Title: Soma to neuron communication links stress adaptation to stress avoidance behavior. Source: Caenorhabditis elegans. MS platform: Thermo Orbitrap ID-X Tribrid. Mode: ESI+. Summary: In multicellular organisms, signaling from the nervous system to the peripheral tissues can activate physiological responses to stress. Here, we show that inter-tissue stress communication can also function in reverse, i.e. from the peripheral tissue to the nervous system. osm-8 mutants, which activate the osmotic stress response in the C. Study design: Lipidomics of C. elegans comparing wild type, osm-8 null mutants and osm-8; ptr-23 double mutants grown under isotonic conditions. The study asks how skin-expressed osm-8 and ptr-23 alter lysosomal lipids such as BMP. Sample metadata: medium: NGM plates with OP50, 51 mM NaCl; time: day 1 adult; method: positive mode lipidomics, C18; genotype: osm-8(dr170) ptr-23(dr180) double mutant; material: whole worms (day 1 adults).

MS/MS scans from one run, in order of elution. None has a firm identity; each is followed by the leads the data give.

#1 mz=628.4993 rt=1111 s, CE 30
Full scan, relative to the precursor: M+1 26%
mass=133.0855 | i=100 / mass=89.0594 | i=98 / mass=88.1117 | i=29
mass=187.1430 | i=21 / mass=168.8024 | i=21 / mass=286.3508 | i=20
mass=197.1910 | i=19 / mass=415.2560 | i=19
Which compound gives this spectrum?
Ion formula probably C32H70NO10+. Confidence 0.64.
Annotated peaks: 89.0594: C4H9O2+ | 133.0855: C6H13O3+

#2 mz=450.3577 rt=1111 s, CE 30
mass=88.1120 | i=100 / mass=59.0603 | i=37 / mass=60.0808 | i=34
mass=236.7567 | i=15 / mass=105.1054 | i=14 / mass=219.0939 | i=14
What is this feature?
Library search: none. No formula scored well. Low-mass fragments fit 88.1120 C5H14N+, 60.0808 C3H10N+, 59.0603 C2H7N2+. The spectrum may be mixed.

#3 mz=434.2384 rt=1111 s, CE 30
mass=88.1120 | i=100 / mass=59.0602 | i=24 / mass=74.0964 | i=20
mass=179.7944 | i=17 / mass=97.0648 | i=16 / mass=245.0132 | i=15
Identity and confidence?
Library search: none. No formula scored well. Low-mass fragments fit 97.0648 C6H9O+, 88.1120 C5H14N+, 74.0964 C4H12N+, 59.0602 C2H7N2+. The spectrum may be mixed.

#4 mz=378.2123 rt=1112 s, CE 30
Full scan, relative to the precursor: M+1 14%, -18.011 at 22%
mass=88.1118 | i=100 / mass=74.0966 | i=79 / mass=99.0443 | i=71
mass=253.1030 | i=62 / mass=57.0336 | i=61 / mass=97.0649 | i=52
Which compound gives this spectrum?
The ion is C17H32NO8+. This scan alone may not settle the call. Confidence 0.94.
Annotated peaks: 57.0336: C3H5O+ | 97.0649: C6H9O+ | 99.0443: C5H7O2+

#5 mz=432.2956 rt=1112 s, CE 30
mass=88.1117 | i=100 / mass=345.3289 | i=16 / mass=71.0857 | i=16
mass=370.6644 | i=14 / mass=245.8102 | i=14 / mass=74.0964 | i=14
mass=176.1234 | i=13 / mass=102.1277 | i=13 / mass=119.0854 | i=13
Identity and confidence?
Ion formula probably C22H42NO7+. Confidence 0.72. The spectrum may be mixed.
Annotated peaks: 71.0857: C5H11+ | 74.0964: C4H12N+ | 88.1117: C5H14N+ | 102.1277: C6H16N+ | 119.0854: C9H11+
Ranked candidates for C22H38O7 [M+NH4]+: Ascorbyl palmitate, CCCCCCCCCCCCCCCC(=O)OCC(O)C1OC(=O)C(O)=C1O 14% | something else 86%

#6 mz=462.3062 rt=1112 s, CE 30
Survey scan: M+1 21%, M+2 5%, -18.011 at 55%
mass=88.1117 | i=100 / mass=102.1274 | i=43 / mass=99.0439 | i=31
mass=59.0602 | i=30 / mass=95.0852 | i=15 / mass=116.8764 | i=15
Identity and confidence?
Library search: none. No formula scored well. Low-mass fragments fit 102.1274 C6H16N+, 99.0439 C5H7O2+, 95.0852 C7H11+, 88.1117 C5H14N+, 59.0602 C2H7N2+.

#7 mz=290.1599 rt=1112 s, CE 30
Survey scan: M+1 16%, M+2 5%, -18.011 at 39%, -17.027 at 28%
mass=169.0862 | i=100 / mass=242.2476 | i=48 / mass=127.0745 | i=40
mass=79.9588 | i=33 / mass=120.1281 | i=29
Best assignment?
The ion is C13H24NO6+. This scan alone may not settle the call. Confidence 0.94.
Annotated peaks: 127.0745: C7H11O2+ | 169.0862: C9H13O3+

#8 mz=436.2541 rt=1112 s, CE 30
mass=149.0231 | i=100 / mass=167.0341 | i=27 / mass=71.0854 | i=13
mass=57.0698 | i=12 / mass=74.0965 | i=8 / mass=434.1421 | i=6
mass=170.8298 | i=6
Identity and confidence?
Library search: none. No formula scored well. Low-mass fragments fit 74.0965 C4H12N+, 71.0854 C5H11+, 57.0698 C4H9+. The spectrum may be mixed.

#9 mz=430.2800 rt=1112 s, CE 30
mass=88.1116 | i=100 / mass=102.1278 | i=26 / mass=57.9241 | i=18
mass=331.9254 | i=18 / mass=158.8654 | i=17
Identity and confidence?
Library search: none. No formula scored well. Low-mass fragments fit 102.1278 C6H16N+, 88.1116 C5H14N+. The spectrum may be mixed.

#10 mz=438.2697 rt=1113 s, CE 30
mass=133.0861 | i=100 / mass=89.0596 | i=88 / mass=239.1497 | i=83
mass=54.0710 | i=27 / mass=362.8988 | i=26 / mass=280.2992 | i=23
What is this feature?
Ion formula probably C20H40NO9+. This spectrum alone may not be enough to confirm it. Confidence 0.76. The spectrum may be mixed.
Annotated peaks: 89.0596: C4H9O2+ | 133.0861: C6H13O3+

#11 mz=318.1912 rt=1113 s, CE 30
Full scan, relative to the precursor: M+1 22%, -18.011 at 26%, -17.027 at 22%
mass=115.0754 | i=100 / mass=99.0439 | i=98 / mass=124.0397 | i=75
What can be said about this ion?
Ion formula probably C15H28NO6+. Confidence 0.54.
Annotated peaks: 99.0439: C5H7O2+ | 115.0754: C6H11O2+ | 124.0397: C6H6NO2+

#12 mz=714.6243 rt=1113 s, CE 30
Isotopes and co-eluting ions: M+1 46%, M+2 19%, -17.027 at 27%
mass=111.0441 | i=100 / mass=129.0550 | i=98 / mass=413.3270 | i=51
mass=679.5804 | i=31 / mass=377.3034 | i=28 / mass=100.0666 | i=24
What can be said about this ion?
C42H84NO7+; most likely C42H80O7 as [M+NH4]+. No structure assigned. Confidence 0.77.
Annotated peaks: 111.0441: C6H7O2+ | 129.0550: C6H9O3+ | 377.3034: C24H41O3+

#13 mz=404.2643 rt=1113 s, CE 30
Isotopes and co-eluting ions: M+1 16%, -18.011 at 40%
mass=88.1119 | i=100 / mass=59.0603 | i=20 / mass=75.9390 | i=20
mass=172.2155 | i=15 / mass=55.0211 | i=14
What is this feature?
Ion formula probably C20H38NO7+. This scan alone may not settle the call. Confidence 0.74.
Annotated peaks: 88.1119: C5H14N+

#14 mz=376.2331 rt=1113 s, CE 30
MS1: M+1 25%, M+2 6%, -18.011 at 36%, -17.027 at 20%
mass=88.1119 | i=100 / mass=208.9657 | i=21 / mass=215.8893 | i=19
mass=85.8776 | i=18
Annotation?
Ion formula probably C18H34NO7+. This scan alone may not settle the call. Confidence 0.83.
Annotated peaks: 88.1119: C5H14N+

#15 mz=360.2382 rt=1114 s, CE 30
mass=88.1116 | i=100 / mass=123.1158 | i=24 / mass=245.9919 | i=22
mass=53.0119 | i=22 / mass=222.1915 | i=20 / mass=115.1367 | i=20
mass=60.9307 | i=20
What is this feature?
Ion formula probably C18H34NO6+. This scan alone may not settle the call. Confidence 0.87. The spectrum may be mixed.
Annotated peaks: 88.1116: C5H14N+ | 123.1158: C9H15+

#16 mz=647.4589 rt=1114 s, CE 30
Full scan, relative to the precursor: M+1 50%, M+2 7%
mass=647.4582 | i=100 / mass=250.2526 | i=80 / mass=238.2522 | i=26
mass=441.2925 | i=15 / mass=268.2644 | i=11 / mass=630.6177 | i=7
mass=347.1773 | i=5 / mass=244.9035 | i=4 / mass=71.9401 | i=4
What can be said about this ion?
Ion formula probably C42H64O3P+. This scan alone may not settle the call. Much of the strong signal is not assigned to this ion.

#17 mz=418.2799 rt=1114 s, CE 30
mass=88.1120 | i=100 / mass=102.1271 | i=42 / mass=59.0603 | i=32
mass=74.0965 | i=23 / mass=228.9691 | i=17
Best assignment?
Ion formula probably C21H40NO7+. This scan alone may not settle the call. Confidence 0.71. The spectrum may be mixed.
Annotated peaks: 74.0965: C4H12N+ | 88.1120: C5H14N+ | 102.1271: C6H16N+

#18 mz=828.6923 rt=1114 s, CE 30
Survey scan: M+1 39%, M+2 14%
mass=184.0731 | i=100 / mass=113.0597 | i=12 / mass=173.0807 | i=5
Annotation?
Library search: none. No formula scored well. Low-mass fragments fit 173.0807 C8H13O4+, 113.0597 C6H9O2+.

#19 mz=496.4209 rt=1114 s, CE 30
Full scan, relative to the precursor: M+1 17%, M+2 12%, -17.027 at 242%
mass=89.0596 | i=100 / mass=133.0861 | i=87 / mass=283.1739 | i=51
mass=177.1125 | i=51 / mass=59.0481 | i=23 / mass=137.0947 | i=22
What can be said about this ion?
C26H58NO7+; most likely C26H54O7 as [M+NH4]+. No structure assigned. Confidence 0.90.
Annotated peaks: 59.0481: C3H7O+ | 283.1739: C12H27O7+
Ranked candidates for C26H54O7 [M+NH4]+: 3,6,9,12,15,18-Hexaoxadotriacontan-1-ol, CCCCCCCCCCCCCCOCCOCCOCCOCCOCCOCCO 30% | CCCCCCCCCCCCC(C)OCCOCCOCCOCCOCCOCCO (in silico) 7% | something else 63%

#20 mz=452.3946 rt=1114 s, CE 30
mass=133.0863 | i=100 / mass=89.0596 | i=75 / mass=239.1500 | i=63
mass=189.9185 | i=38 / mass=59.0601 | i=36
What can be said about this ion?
C24H54NO6+; most likely C24H50O6 as [M+NH4]+. No structure assigned. Confidence 0.72. The spectrum may be mixed.
Ranked candidates for C24H50O6 [M+NH4]+: CCCCCCCCCCCCCCOCCOCCOCCOCCOCCO 26% | something else 74%

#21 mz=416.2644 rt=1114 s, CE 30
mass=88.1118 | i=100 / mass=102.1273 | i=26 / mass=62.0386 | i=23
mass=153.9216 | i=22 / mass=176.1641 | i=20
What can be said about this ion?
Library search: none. No formula scored well. Low-mass fragments fit 102.1273 C6H16N+, 88.1118 C5H14N+. The spectrum may be mixed.

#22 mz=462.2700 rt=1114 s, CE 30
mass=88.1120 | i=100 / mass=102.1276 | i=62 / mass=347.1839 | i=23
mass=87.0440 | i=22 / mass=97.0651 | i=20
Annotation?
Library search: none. Candidate ion formulas, none certain: C22H40NO9+ (100% of fragment height). If C22H40NO9+: fragments: 347.1839 C20H27O5+, 97.0651 C6H9O+, 87.0440 C4H7O2+. The spectrum may be mixed.

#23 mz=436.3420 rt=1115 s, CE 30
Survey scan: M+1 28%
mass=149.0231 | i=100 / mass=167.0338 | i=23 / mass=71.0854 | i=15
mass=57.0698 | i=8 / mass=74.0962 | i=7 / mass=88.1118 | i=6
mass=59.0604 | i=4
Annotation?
C26H46NO4+; most likely C26H42O4 as [M+NH4]+. No structure assigned. Confidence 0.91.
Annotated peaks: 57.0698: C4H9+ | 71.0854: C5H11+ | 149.0231: C8H5O3+ | 167.0338: C8H7O4+
Ranked candidates for C26H42O4 [M+NH4]+: Dinonyl phthalate, CCCCCCCCCOC(=O)c1ccccc1C(=O)OCCCCCCCCC 11% | Octyl decyl phthalate, CCCCCCCCCCOC(=O)c1ccccc1C(=O)OCCCCCCCC 5% | 1-O-heptyl 2-O-undecyl benzene-1,2-dicarboxylate, CCCCCCCCCCCOC(=O)c1ccccc1C(=O)OCCCCCCC 4% | bis(2-ethylheptyl) benzene-1,2-dicarboxylate, CCCCCC(CC)COC(=O)c1ccccc1C(=O)OCC(CC)CCCCC 3% | something else 77%

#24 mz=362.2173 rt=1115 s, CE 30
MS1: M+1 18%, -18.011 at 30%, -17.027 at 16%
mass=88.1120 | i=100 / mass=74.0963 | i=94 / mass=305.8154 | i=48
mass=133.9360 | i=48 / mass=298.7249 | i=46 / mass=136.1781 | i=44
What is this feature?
Ion formula probably C17H32NO7+. This scan alone may not settle the call. Confidence 0.83.
Annotated peaks: 74.0963: C4H12N+ | 88.1120: C5H14N+

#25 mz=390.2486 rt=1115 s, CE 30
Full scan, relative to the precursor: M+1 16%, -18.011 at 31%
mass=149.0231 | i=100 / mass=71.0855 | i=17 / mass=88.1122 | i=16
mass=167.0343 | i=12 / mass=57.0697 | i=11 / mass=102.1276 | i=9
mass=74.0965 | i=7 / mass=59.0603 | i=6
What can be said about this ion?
Ion formula probably C19H36NO7+. This ion alone may not settle the call. Confidence 0.83.
Annotated peaks: 57.0697: C4H9+ | 71.0855: C5H11+ | 74.0965: C4H12N+ | 88.1122: C5H14N+ | 102.1276: C6H16N+ | 149.0231: C8H5O3+ | 167.0343: C8H7O4+

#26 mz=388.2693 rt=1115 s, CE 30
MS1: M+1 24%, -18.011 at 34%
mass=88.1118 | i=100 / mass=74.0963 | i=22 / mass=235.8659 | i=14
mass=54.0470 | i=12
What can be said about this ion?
Ion formula probably C20H38NO6+. This scan alone may not settle the call. Confidence 0.77.
Annotated peaks: 74.0963: C4H12N+ | 88.1118: C5H14N+

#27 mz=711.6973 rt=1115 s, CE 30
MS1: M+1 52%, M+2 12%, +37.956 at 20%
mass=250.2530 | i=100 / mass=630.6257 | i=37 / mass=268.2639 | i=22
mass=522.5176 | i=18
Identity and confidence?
Likely the lipid Cer 44:1;O3 (C44H87NO4, [M+NH4]+). Confidence 0.84.
Annotated peaks: 250.2530: C17H32N+ | 268.2639: C17H34NO+

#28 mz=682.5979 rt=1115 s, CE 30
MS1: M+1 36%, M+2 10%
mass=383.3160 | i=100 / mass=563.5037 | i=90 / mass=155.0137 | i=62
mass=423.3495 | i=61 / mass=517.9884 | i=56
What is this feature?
Ion formula probably C41H80NO6+.
Annotated peaks: 383.3160: C23H43O4+ | 563.5037: C36H67O4+

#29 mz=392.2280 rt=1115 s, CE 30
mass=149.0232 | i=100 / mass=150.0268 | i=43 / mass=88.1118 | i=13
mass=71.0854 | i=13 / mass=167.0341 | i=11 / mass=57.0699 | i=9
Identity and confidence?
Ion formula probably C18H34NO8+. This ion alone may not settle the call. Confidence 0.62. The spectrum may be mixed.
Annotated peaks: 57.0699: C4H9+ | 71.0854: C5H11+ | 88.1118: C5H14N+ | 149.0232: C8H5O3+ | 167.0341: C8H7O4+

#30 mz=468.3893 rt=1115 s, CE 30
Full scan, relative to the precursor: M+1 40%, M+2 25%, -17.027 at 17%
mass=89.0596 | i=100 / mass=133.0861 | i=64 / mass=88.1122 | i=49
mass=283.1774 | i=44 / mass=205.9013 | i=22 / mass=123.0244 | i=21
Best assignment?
Ion formula probably C24H54NO7+. Class: Organooxygen compounds. Confidence 0.77.

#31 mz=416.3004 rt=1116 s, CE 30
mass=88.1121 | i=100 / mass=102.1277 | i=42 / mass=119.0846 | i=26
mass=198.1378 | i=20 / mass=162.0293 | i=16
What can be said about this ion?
Ion formula probably C22H42NO6+. This scan alone may not settle the call. Confidence 0.83. The spectrum may be mixed.
Annotated peaks: 88.1121: C5H14N+ | 102.1277: C6H16N+ | 119.0846: C9H11+

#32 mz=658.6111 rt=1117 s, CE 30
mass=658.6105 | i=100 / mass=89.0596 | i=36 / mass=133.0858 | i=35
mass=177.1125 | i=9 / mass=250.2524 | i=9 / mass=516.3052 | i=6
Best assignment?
Tentatively the lipid Cer 41:1;O2 (C41H81NO3, [M+Na]+). Confidence 0.58. The spectrum may be mixed.
Annotated peaks: 250.2524: C17H32N+ | 658.6105: precursor

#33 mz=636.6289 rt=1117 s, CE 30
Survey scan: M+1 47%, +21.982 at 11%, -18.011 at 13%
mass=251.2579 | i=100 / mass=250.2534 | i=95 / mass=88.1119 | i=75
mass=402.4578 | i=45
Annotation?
The ion is C41H82NO3+. Confidence 0.95.
Annotated peaks: 88.1119: C5H14N+ | 250.2534: C17H32N+

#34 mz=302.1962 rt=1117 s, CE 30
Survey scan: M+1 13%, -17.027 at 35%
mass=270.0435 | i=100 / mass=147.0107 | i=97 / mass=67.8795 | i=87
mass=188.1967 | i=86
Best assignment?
Ion formula probably C15H28NO5+. This scan alone may not settle the call. Much of the strong signal is not assigned to this ion.
